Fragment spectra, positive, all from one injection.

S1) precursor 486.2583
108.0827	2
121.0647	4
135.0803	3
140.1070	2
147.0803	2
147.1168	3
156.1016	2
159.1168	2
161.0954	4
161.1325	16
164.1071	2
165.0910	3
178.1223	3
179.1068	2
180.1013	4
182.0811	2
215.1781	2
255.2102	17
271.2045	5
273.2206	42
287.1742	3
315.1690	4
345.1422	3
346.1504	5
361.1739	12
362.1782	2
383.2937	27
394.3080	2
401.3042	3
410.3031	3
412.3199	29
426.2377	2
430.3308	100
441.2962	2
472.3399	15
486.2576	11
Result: Tentative composition C26H36N3O6+. A better scan would help confirm this. Some main peaks are unassigned, so the spectrum may be mixed. RT = 359 s

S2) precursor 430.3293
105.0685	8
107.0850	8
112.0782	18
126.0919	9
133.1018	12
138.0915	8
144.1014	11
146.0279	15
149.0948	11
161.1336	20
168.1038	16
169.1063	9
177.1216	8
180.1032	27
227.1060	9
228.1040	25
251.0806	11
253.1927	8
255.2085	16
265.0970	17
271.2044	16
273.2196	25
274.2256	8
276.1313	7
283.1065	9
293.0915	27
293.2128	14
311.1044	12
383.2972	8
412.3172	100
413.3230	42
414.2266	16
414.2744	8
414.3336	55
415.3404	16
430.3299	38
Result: Composition C27H44NO3+; not identified further. A better scan would help confirm this. RT = 360 s

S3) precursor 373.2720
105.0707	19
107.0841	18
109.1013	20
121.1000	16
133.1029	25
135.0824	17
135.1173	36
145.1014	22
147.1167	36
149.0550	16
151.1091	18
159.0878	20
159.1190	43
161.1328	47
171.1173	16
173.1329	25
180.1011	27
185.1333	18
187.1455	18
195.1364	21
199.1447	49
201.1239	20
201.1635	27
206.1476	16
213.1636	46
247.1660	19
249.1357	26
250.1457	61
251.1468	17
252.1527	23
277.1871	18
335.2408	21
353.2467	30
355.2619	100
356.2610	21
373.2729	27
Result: Composition C24H37O3+; not identified further. Some main peaks are unassigned, so the spectrum may be mixed. RT = 360 s

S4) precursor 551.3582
122.0972	1
126.0921	2
136.1122	1
166.0862	2
180.1011	3
241.1675	1
299.1740	8	C18H23N2O2+
300.1823	22	C18H24N2O2+•
301.1905	60	C18H25N2O2+
302.1933	10
303.1888	1
424.2584	3
425.2643	4
426.2745	100	C25H36N3O3+
427.2775	27
428.2794	4
549.3413	6
551.3583	61	precursor
Result: Tentative composition C32H47N4O4+. (p = 0.50). RT = 361 s

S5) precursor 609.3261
124.0748	4
126.0916	2
136.1123	2
138.0919	2
164.0707	2
166.0858	2
168.1009	6	C9H14NO2+
180.1019	100	C10H14NO2+
181.1041	6
182.0804	3
259.1422	2
287.1360	8
288.1438	3
290.1024	2
301.1532	8	C17H21N2O3+
302.1559	2
303.1687	18	C17H23N2O3+
304.1720	3
305.1843	5	C17H25N2O3+
306.1921	2
315.0497	6
317.1447	2
319.1618	8	C12H23N4O6+
321.1820	4
343.1595	2
344.1688	2
347.1582	8	C18H23N2O5+
361.1743	8	C19H25N2O5+
413.2285	3
465.2196	2
468.2479	5	C26H34N3O5+
470.2600	2
484.2461	2
486.2580	15	C26H36N3O6+
487.2654	2
593.3322	2
Result: Ion C33H45N4O7+, likely [M+H]+ of C33H44N4O7; structure open. (p = 0.81). RT = 363 s.
Possible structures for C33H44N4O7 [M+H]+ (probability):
CCC1=C(C)C(Cc2[nH]c(Cc3[nH]c(CC4NC(=O)C(C)=C4CCO)c(C)c3CCC(=O)O)c(CCC(=O)O)c2C)NC1=O 0.30
CC=C1C(=O)NC(Cc2[nH]c(Cc3[nH]c(=CC4NC(=O)C(C)C4CC)c(=CO)c3CCC(=O)O)c(CCC(=O)O)c2C)C1C 0.04
CCC1C(=O)NC(Cc2[nH]c(Cc3[nH]c(C=C4NC(=O)C(C)C4CC)c(C)c3CCC(=O)O)c(CCC(=O)O)c2C)C1=CO 0.04
none of these 0.62

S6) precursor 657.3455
126.0908	27	C7H12NO+
138.0888	10	C6H10N4+•
166.0876	21
168.1006	11
180.1017	68	C10H14NO2+
181.1032	17
184.0943	12	C7H12N4O2+•
194.1155	14
210.1114	13	C11H16NO3+
273.1580	38	C16H21N2O2+
275.1380	14	C15H19N2O3+
291.1684	32	C16H23N2O3+
293.1853	12	C16H25N2O3+
301.1546	12	C17H21N2O3+
303.1698	20	C17H23N2O3+
305.1854	11	C17H25N2O3+
309.1792	100	C16H25N2O4+
310.1852	21
317.1462	12	C12H21N4O6+
331.1578	15
363.1490	11	C13H23N4O8+
377.1664	21	C14H25N4O8+
415.1848	11	C22H27N2O6+
466.2317	43	C26H32N3O5+
467.2312	14	C25H31N4O5+
482.2268	26	C26H32N3O6+
484.2417	23	C26H34N3O6+
500.2428	22	C31H34NO5+
502.2497	35
516.2742	10	C32H38NO5+
566.2847	16	C31H40N3O7+ loss of C3H9NO2
590.2909	10	C29H42N4O9+•
591.3151	31	C33H43N4O6+ loss of CH6O3
592.3146	11
608.3047	11
609.3284	21	C33H45N4O7+ loss of CH4O2
Result: Tentative composition C34H49N4O9+. Another ion of the same compound would help confirm this. (p = 0.56). RT = 363 s

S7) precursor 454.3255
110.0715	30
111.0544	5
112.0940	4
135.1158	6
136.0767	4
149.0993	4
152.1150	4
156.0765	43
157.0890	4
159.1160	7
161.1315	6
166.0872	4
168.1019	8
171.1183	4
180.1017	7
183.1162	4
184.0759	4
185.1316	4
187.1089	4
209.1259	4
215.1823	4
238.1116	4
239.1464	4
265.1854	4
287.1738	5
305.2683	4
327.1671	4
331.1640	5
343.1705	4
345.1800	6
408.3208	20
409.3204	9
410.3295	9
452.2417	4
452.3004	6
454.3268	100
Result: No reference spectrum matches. Tentative formulas, best first: C24H44N3O5+ (score 0.80, explains 68%). Top candidate: [M+H]+ of C24H43N3O5. Under C24H44N3O5+: fragment formulas: 408.3208 C23H42N3O3+, 305.2683 C17H37O4+, 185.1316 C14H17+, 184.0759 C12H10NO+, 183.1162 C14H15+, 180.1017 C10H14NO2+, 168.1019 C9H14NO2+, 166.0872 C9H12NO2+, 161.1315 C12H17+, 159.1160 C12H15+, 156.0765 C6H10N3O2+, 135.1158 C10H15+, 111.0544 C5H7N2O+, 110.0715 C5H8N3+. Neutral losses: CH2O2 to 408.3208. RT = 365 s

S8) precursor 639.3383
166.0866	1
168.0653	5	C8H10NO3+
180.1026	100	C10H14NO2+
181.1052	11
305.1850	4
345.1791	2
347.1595	45	C18H23N2O5+
348.1626	8
349.1626	1
470.2636	7	C26H36N3O5+
471.2670	2
Result: Ion C34H47N4O8+, likely [M+H]+ of C34H46N4O8; structure open. Class: Tetrapyrroles and derivatives. (p = 0.77). RT = 367 s

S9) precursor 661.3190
148.0750	11	C9H10NO+
166.0865	9	C9H12NO2+
168.1024	7	C9H14NO2+
180.1006	45
181.1056	9
202.0827	42
203.0844	9
206.0822	10	C11H12NO3+
223.1080	8
273.1589	7
301.1503	8
303.1693	14
305.1875	14
310.1737	7	C13H25N3NaO4+
315.1651	60
316.1684	10
327.1664	19
331.1660	7
332.1727	8	C19H23N3NaO+
346.1793	7
357.1406	100
358.1400	15
369.1398	24
377.1719	11
454.1934	8	C22H29N3NaO6+
466.2315	12
484.2378	8
485.2332	8	C31H33O5+
486.2573	11
500.2439	8	C31H34NO5+
502.2501	8
591.3225	9
608.3051	8
610.3385	9
659.3094	10
661.3207	38	precursor
Result: Ion C34H46N4NaO8+, likely [M+Na]+ of C34H46N4O8; structure open. Class: Tetrapyrroles and derivatives. A better scan would help confirm this. (p = 0.72). RT = 368 s

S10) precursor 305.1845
91.0548	12	C7H7+
105.0696	6	C8H9+
107.0868	12
109.1005	9	C8H13+
119.0855	11	C9H11+
120.0814	13	C8H10N+
121.0985	9
122.0981	9
123.0785	7
126.0931	7
129.0721	7
131.0860	10	C10H11+
135.1184	13
136.0790	7
137.0972	9
138.0917	22	C8H12NO+
147.1172	10	C11H15+
148.0762	11	C9H10NO+
151.1107	7	C10H15O+
161.1305	6
164.1117	6
166.0867	20	C9H12NO2+
180.1012	100	C10H14NO2+
181.1030	11
182.1174	12	C10H16NO2+
213.1618	18
214.1637	9
221.1892	9	C15H25O+ loss of C2N2O2
225.1650	6
231.1793	7
232.1497	8
235.1170	7
249.1832	22	C16H25O2+ loss of CN2O
250.1877	10
251.1963	7
261.1642	9
Result: Ion C17H25N2O3+, likely [M+H]+ of C17H24N2O3; structure open. A better scan would help confirm this. (p = 0.88). RT = 369 s

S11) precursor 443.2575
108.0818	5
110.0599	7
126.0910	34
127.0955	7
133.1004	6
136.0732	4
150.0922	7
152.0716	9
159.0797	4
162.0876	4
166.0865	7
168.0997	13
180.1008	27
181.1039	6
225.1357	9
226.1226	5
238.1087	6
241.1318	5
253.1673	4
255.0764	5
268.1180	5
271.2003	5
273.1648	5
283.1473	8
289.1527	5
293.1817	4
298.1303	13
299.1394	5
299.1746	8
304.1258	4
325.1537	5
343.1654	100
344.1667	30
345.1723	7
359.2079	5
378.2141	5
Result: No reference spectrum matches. No formula scored well. By mass alone: 150.0922 C9H12NO+, 133.1004 C10H13+. RT = 370 s

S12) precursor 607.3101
136.1125	3
148.0752	26	C9H10NO+
149.0815	4
150.0912	9	C9H12NO+
164.0707	4	C9H10NO2+
166.0859	100	C9H12NO2+
167.0894	13
168.1016	27	C9H14NO2+
180.1010	28	C10H14NO2+
181.1050	3
182.0793	4
259.1789	5	C16H23N2O+
273.1594	20	C16H21N2O2+
274.1611	3
275.1755	11	C16H23N2O2+
287.1373	6	C16H19N2O3+
289.1489	3
291.1697	30	C16H23N2O3+
292.1718	7
293.1842	25	C16H25N2O3+
301.1539	9	C17H21N2O3+
302.1548	3
303.1693	10	C17H23N2O3+
305.1482	5	C16H21N2O4+
317.1457	3
345.1430	5	C18H21N2O5+
357.1432	6	C19H21N2O5+
361.1714	5	C14H25N4O7+
436.2168	4
466.2235	3
468.2445	4
482.2295	6
484.2445	6
486.2565	6	C26H36N3O6+
587.2885	5
607.3114	4	precursor
Result: Tentative composition C33H43N4O7+. Class: Tetrapyrroles and derivatives. (p = 0.88). RT = 371 s

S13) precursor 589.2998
130.0644	5	C9H8N+
134.0965	8	C9H12N+
150.0937	6
168.0651	10	C8H10NO3+
168.1010	6	C9H14NO2+
180.1017	100	C10H14NO2+
181.1044	12
243.1479	6	C15H19N2O+
255.1481	7	C16H19N2O+
257.1633	32	C16H21N2O+
271.1449	6	C16H19N2O2+
288.1232	6	C16H18NO4+
289.1020	5	C23H13+
290.1612	7	C13H24NO6+
297.1235	6	C17H17N2O3+
297.1587	24	C18H21N2O2+
298.1627	12
299.1407	11
299.1723	13
301.1533	13	C17H21N2O3+
303.1711	6	C17H23N2O3+
315.1723	5
343.1673	8
344.1694	8
347.1592	34	C18H23N2O5+
348.1638	10
413.2122	6	C28H29O3+
414.2002	6	C22H28N3O5+
420.2276	5	C25H30N3O3+
422.2405	22	C22H34N2O6+•
423.2458	7
464.1633	6
464.2147	7	C26H30N3O5+
466.2309	16	C26H32N3O5+
587.3485	8
589.2968	7	precursor
Result: Ion C33H41N4O6+, likely [M+H]+ of C33H40N4O6; structure open. Class: Tetrapyrroles and derivatives. (p = 0.75). RT = 378 s.
Possible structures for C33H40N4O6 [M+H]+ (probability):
C=CC1=C(C)C(CC2=NC(=Cc3[nH]c(CC4NC(=O)C(C)=C4CC)c(C)c3CCC(=O)O)C(CCC(=O)O)=C2C)NC1=O 0.30
C=CC1=C(C)C(=O)NC1Cc1[nH]c(Cc2[nH]c3c(c2C)C(=O)CC3=C2NC(C(=O)O)C(C)C2CCC(=O)O)c(CC)c1C 0.03
none of these 0.67

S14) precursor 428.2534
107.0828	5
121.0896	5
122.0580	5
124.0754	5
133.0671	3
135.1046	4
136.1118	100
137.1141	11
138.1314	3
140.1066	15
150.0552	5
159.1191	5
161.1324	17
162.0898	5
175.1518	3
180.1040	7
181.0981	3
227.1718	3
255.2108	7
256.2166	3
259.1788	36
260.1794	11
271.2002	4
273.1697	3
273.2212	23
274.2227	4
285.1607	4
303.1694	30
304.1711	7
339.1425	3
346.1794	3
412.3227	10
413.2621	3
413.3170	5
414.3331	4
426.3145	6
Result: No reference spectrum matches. No formula scored well. By mass alone: 161.1324 C12H17+, 136.1118 C9H14N+. RT = 380 s

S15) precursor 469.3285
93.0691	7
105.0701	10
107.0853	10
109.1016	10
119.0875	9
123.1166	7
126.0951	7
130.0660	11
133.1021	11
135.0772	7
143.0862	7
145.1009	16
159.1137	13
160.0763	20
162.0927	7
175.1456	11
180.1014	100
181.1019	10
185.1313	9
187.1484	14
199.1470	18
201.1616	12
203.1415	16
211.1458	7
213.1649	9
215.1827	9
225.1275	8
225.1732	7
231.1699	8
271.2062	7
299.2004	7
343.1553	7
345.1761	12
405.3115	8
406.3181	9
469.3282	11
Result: Tentative composition C30H45O4+. Some main peaks are unassigned, so the spectrum may be mixed. RT = 381 s

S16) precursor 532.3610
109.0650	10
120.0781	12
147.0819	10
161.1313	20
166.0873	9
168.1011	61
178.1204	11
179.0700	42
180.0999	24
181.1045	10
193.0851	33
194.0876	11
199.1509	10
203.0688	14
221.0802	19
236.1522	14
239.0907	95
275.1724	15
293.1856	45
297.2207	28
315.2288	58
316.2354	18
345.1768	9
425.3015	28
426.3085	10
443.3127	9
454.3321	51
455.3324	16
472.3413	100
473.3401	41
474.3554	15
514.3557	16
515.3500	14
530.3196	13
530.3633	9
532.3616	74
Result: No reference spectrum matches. No formula scored well. Neutral losses: C2H4O2 to 472.3413. By mass alone: 109.0650 C7H9O+. RT = 384 s

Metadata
Source: Homo sapiens
Instrument: maXis
Method: aqueous extract, maXis
Material: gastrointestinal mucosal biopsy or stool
Study: Human dataset
